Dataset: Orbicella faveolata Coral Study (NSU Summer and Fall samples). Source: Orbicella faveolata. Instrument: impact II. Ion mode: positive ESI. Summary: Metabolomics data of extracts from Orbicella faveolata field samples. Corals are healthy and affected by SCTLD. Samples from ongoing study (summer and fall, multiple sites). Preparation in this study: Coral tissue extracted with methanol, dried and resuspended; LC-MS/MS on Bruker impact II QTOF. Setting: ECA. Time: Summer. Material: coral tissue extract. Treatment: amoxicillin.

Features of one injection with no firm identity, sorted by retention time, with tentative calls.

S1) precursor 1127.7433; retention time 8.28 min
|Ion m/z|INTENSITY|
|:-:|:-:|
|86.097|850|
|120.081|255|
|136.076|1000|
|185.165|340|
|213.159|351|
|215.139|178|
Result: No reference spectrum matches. No formula scored well. By mass alone: 120.081 C8H10N+, 86.097 C5H12N+. Commonly read as 120.081 (phenylalanine immonium), 86.097 (leucine or isoleucine immonium), though other structures fit.

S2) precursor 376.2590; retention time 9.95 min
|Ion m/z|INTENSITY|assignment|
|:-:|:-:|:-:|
|125.071|51|C6H9N2O+|
|209.128|195|C11H17N2O2+|
|292.202|243|C16H26N3O2+ from *Nc1cc(NC(=O)C(C)(C)C)cc(NC(=O)C(C)(C)C)c1|
|302.187|159|C17H24N3O2+ (C4H10O lost)|
|376.259|1000|C21H34N3O3+ precursor|
Result: [M+H]+ of C21H33N3O3, probably CC(C)(C)C(=O)Nc1cc(NC(=O)C(C)(C)C)cc(NC(=O)C(C)(C)C)c1. Estimated probability 0.72.
Possible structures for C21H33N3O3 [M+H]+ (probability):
  CC(C)(C)C(=O)Nc1cc(NC(=O)C(C)(C)C)cc(NC(=O)C(C)(C)C)c1: 72%
  other: 28%

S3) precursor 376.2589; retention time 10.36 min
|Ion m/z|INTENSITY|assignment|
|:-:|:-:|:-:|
|125.071|44|C6H9N2O+|
|209.128|198|C11H17N2O2+|
|218.129|96|C12H16N3O+|
|275.175|118|C16H23N2O2+|
|292.202|225|C16H26N3O2+ (C5H8O lost)|
|302.186|175|C17H24N3O2+ (C4H10O lost)|
|376.259|1000|C21H34N3O3+ precursor|
Result: [M+H]+ of C21H33N3O3; best candidate, uncertain: CC(C)(C)C(=O)Nc1cc(NC(=O)C(C)(C)C)cc(NC(=O)C(C)(C)C)c1. Estimated probability 0.68.
Possible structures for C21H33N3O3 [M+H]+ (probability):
  CC(C)(C)C(=O)Nc1cc(NC(=O)C(C)(C)C)cc(NC(=O)C(C)(C)C)c1: 68%
  other: 32%

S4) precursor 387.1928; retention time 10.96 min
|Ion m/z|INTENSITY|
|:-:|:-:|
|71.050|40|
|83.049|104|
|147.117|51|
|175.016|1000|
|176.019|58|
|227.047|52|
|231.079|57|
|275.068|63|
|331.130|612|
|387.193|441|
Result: Tentative composition C21H27N2O5+.

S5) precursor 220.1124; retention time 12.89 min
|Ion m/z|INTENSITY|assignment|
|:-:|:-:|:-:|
|65.039|16|C5H5+|
|92.050|295|C6H6N+|
|115.055|232|C9H7+|
|128.062|312|C10H8+•|
|143.073|367|C10H9N+•|
|202.079|24||
|204.081|42|C15H10N+ (CH4 lost)|
|220.112|1000|C16H14N+ precursor|
Result: [M+H]+ of C16H13N, probably N-phenyl-2H-naphthalen-1-imine, C1=Cc2ccccc2C(=Nc2ccccc2)C1. Estimated probability 0.72.
Possible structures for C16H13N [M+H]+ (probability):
  N-phenyl-2H-naphthalen-1-imine, C1=Cc2ccccc2C(=Nc2ccccc2)C1: 72%
  N-phenyl-1H-naphthalen-2-imine, C1=Cc2ccccc2CC1=Nc1ccccc1: 6%
  other: 22%

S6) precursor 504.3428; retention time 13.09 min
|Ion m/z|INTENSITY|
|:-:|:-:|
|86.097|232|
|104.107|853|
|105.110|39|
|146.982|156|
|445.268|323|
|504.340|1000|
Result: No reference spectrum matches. Tentative formulas, best first: C24H52NNaO6P+ (score 0.55, explains 93%). The first would be C24H52NO6P as [M+Na]+. If C24H52NNaO6P+: fragment formulas: 445.268 C21H43NaO6P+, 146.982 C2H5NaO4P+, 104.107 C5H14NO+, 86.097 C5H12N+.

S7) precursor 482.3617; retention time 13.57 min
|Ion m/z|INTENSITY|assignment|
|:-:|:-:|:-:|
|86.097|253|C5H12N+|
|104.108|1000|C5H14NO+|
|125.000|286|C2H6O4P+|
|184.073|419||
|308.296|45||
|339.290|156|C21H39O3+|
|341.304|52||
|482.360|513|C24H53NO6P+ precursor|
Result: Probably LPC O-16:0, C24H52NO6P, as [M+H]+. Estimated probability 0.73.

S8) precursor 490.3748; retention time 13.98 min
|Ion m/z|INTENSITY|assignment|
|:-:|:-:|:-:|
|104.107|1000|C5H14NO+|
|132.102|204|C6H14NO2+|
|490.373|460|C26H52NO7+ precursor|
Result: [M+H]+ of C26H51NO7; probably LDGCC 16:0, CCCCCCCCCCCCCCCC(=O)OCC(O)COC(OCC[N+](C)(C)C)C(=O)[O-] or a near isomer. Estimated probability 0.84.
Possible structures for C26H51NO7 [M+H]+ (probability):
  LDGCC 16:0, CCCCCCCCCCCCCCCC(=O)OCC(O)COC(OCC[N+](C)(C)C)C(=O)[O-]: 84%
  other: 16%

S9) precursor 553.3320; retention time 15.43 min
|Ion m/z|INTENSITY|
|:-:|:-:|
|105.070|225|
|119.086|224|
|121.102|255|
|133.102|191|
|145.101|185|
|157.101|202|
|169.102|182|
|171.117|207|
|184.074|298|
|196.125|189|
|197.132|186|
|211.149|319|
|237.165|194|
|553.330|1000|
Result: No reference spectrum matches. Tentative formulas, best first: C37H45O4+ (score 0.52, explains 100%). The first would be C37H44O4 as [M+H]+. If C37H45O4+: fragment formulas: 237.165 C18H21+, 211.149 C16H19+, 197.132 C15H17+, 171.117 C13H15+, 169.102 C13H13+, 157.101 C12H13+, 145.101 C11H13+, 133.102 C10H13+, 121.102 C9H13+, 119.086 C9H11+, 105.070 C8H9+.

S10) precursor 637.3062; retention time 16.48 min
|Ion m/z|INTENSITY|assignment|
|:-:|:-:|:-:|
|83.050|58|C5H7O+|
|147.117|279|C11H15+|
|163.016|47|C5H8O4P+|
|189.164|38|C14H21+|
|239.047|157||
|295.109|51||
|337.024|905|C11H15O8P2+|
|393.086|638|C15H23O8P2+|
|469.119|105|C21H27O8P2+|
|525.181|216|C25H35O8P2+|
|581.243|290|C29H43O8P2+ (C4H8 lost)|
|637.304|1000|C33H51O8P2+ precursor|
Result: [M+H]+ of C33H50O8P2; best candidate, uncertain: CC(C)(C)c1ccc(OP2(=O)OCC3(CO2)COP(=O)(Oc2ccc(C(C)(C)C)cc2C(C)(C)C)OC3)c(C(C)(C)C)c1. Estimated probability 0.63.
Possible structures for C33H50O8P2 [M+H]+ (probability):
  CC(C)(C)c1ccc(OP2(=O)OCC3(CO2)COP(=O)(Oc2ccc(C(C)(C)C)cc2C(C)(C)C)OC3)c(C(C)(C)C)c1: 63%
  other: 37%

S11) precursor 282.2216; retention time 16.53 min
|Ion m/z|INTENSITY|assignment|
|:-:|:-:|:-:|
|134.097|894|C9H12N+|
|211.135|105|C15H17N+•|
|282.222|1000|C20H28N+ precursor|
Result: [M+H]+ of C20H27N; best candidate, uncertain: N-phenyl-4-(2,4,4-trimethylpentan-2-yl)aniline, CC(C)(C)CC(C)(C)c1ccc(Nc2ccccc2)cc1. Estimated probability 0.57.
Possible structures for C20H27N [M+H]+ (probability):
  N-phenyl-4-(2,4,4-trimethylpentan-2-yl)aniline, CC(C)(C)CC(C)(C)c1ccc(Nc2ccccc2)cc1: 57%
  DBDPA, CC(C)(C)c1ccc(Nc2ccc(C(C)(C)C)cc2)cc1: 10%
  4-(2-methylheptan-2-yl)-N-phenylaniline, CCCCCC(C)(C)c1ccc(Nc2ccccc2)cc1: 6%
  other: 27%

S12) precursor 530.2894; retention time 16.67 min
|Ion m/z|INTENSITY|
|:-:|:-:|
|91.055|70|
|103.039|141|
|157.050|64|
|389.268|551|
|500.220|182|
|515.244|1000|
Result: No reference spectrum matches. No formula scored well. By mass alone: 103.039 C4H7O3+, 91.055 C7H7+.

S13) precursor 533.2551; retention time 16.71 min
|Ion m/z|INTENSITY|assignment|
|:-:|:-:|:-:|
|471.254|42||
|486.204|34||
|487.249|60|C32H31N4O+ (CH2O2 lost)|
|500.221|136|C32H28N4O2+•|
|505.258|78|C32H33N4O2+ (CO lost)|
|515.244|747|C33H31N4O2+ (H2O lost)|
|533.253|1000|C33H33N4O3+ precursor|
Result: Likely formula C33H32N4O3 ([M+H]+, ion C33H33N4O3+). Estimated probability 0.80.

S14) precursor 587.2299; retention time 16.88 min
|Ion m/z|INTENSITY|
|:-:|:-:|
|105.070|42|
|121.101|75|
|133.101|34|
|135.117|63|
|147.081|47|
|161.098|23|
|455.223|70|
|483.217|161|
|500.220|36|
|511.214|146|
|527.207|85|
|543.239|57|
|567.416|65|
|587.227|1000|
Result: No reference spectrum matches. Tentative formulas, best first: C34H35O9+ (score 0.11, explains 91%). By mass alone: 135.117 C10H15+, 133.101 C10H13+, 121.101 C9H13+, 105.070 C8H9+.

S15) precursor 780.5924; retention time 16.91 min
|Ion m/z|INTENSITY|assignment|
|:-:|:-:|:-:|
|98.097|135|C6H12N+|
|184.073|487||
|196.073|1000|C6H15NO4P+|
|780.587|206|C45H83NO7P+ precursor|
Result: Tentative composition C45H83NO7P+.

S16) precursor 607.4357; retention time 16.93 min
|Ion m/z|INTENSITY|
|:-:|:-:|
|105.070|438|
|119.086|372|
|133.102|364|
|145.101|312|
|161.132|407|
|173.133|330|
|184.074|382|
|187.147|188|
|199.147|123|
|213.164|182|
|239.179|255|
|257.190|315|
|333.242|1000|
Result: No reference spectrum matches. No formula scored well. By mass alone: 173.133 C13H17+, 145.101 C11H13+, 133.102 C10H13+, 119.086 C9H11+, 105.070 C8H9+.

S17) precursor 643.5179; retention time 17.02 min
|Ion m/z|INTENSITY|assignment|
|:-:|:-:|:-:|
|81.070|119|C6H9+|
|93.070|55|C7H9+|
|95.086|141|C7H11+|
|97.102|93|C7H13+|
|109.102|98|C8H13+|
|119.086|49|C9H11+|
|133.102|75|C10H13+|
|245.227|51|C18H29+|
|262.253|787|C18H32N+|
|280.264|397|C18H34NO+|
|500.482|293||
|518.491|1000||
|625.505|199|C36H70N2O4P+ (H2O lost)|
|643.514|264|C36H72N2O5P+ precursor|
Result: Likely formula C36H71N2O5P ([M+H]+, ion C36H72N2O5P+). Estimated probability 0.73.
Possible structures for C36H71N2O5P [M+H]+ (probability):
  CCCCCCCCCC=CCCC=CC(O)C(COP(=O)(O)CCN)NC(=O)CCCCCCCCCCCCCCC: 57%
  other: 43%

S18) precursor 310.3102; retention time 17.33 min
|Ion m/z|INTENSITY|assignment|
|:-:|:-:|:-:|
|69.070|79|C5H9+|
|81.070|66|C6H9+|
|83.086|174|C6H11+|
|86.060|40|C4H8NO+|
|95.086|94|C7H11+|
|97.101|146|C7H13+|
|100.076|79|C5H10NO+|
|114.092|70|C6H12NO+|
|125.097|37|C8H13O+|
|135.117|60|C10H15+|
|149.133|39|C11H17+|
|275.273|112|C20H35+ (H2O + NH3 lost)|
|293.284|190|C20H37O+ (NH3 lost)|
|310.310|1000|C20H40NO+ precursor|
Result: Likely formula C20H39NO ([M+H]+, ion C20H40NO+). Estimated probability 0.84.

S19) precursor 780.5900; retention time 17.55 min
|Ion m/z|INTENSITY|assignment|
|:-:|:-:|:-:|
|98.097|119|C6H12N+|
|184.073|677||
|196.073|1000|C6H15NO4P+|
|262.252|80||
|518.492|85|C34H64NO2+|
|780.587|230|C45H83NO7P+ precursor|
Result: Tentative composition C45H83NO7P+. Class: Glycerophospholipids. Estimated probability 0.89.

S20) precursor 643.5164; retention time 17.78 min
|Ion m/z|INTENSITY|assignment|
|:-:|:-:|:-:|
|81.070|106|C6H9+|
|83.086|92|C6H11+|
|91.055|65|C7H7+|
|95.086|162|C7H11+|
|97.101|82|C7H13+|
|109.101|80|C8H13+|
|119.086|53|C9H11+|
|133.102|63|C10H13+|
|262.253|712|C18H32N+|
|280.264|297|C18H34NO+|
|500.483|326|C34H62NO+|
|518.491|1000||
|625.503|180||
|643.515|219|C36H72N2O5P+ precursor|
Result: Likely formula C36H71N2O5P ([M+H]+, ion C36H72N2O5P+). Estimated probability 0.73.
Possible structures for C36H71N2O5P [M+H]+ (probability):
  CCCCCCCCCC=CCCC=CC(O)C(COP(=O)(O)CCN)NC(=O)CCCCCCCCCCCCCCC: 57%
  other: 43%

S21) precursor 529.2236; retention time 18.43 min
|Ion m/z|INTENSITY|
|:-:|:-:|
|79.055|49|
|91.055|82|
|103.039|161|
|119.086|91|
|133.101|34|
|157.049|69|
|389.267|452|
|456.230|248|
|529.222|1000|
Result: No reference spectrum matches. Tentative formulas, best first: C20H37N2O14+ (score 0.21, explains 100%). By mass alone: 133.101 C10H13+, 119.086 C9H11+, 103.039 C4H7O3+, 91.055 C7H7+, 79.055 C6H7+. Commonly read as 91.055 (benzyl or tropylium), though other structures fit.

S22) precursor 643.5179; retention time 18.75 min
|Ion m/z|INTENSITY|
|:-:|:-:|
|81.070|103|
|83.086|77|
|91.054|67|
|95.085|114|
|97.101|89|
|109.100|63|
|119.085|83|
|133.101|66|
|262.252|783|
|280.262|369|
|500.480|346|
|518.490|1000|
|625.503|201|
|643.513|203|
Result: Likely formula C36H71N2O5P ([M+H]+, ion C36H72N2O5P+).

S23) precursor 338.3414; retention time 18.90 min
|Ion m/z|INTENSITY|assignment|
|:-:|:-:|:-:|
|69.070|61|C5H9+|
|81.070|60|C6H9+|
|83.086|131|C6H11+|
|93.070|50|C7H9+|
|95.086|78|C7H11+|
|97.101|113|C7H13+|
|100.076|59|C5H10NO+|
|107.086|45|C8H11+|
|111.081|44|C7H11O+|
|114.091|52|C6H12NO+|
|121.101|48|C9H13+|
|303.304|78|C22H39+ (H2O + NH3 lost)|
|321.315|192|C22H41O+ (NH3 lost)|
|338.341|1000|C22H44NO+ precursor|
Result: Likely formula C22H43NO ([M+H]+, ion C22H44NO+). Class: Fatty Acyls. Estimated probability 0.95.

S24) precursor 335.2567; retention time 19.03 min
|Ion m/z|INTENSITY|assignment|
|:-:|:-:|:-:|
|69.070|272|C5H9+|
|83.086|534|C6H11+|
|95.086|380|C7H11+|
|97.101|486|C7H13+|
|109.102|251|C8H13+|
|121.102|297|C9H13+|
|128.107|164||
|149.133|151|C11H17+|
|321.315|1000||
Result: The ion is C21H35O3+. A better scan would help confirm this. Estimated probability 0.97.
Possible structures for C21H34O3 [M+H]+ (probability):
  3-[(Z)-hexadec-7-enyl]-4-methylfuran-2,5-dione, CCCCCCCCC=CCCCCCCC1=C(C)C(=O)OC1=O: 6%
  CCCC(C)CC(C)CC(C)C=C(C)c1oc(=O)c(C)c(O)c1C: 5%
  other: 89%

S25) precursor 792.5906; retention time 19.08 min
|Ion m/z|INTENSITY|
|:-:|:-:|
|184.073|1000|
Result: Probably PC O-38:6, C46H82NO7P, as [M+H]+. Estimated probability 0.87.

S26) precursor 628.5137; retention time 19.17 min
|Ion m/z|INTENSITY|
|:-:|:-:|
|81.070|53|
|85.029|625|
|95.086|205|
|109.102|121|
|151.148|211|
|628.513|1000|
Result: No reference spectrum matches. Tentative formulas, best first: C36H70NO7+ (score 0.65, explains 100%). If C36H70NO7+: fragment formulas: 151.148 C11H19+, 109.102 C8H13+, 95.086 C7H11+, 85.029 C4H5O2+, 81.070 C6H9+.

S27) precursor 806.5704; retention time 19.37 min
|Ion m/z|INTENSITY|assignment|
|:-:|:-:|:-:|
|184.073|1000||
|196.073|100|C6H15NO4P+|
Result: Likely formula C46H80NO8P ([M+H]+, ion C46H81NO8P+). Class: Glycerophospholipids. Estimated probability 0.92.

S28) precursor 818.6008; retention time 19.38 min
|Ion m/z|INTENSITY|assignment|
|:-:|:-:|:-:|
|86.097|47|C5H12N+|
|184.073|1000||
|818.600|101|C48H85NO7P+ precursor|
Result: Likely formula C48H84NO7P ([M+H]+, ion C48H85NO7P+). A better scan would help confirm this. Estimated probability 0.71.

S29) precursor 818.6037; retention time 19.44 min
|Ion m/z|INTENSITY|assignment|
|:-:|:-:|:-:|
|86.097|55|C5H12N+|
|184.073|1000||
|818.597|108||
Result: Likely formula C48H84NO7P ([M+H]+, ion C48H85NO7P+). A better scan would help confirm this. Estimated probability 0.77.
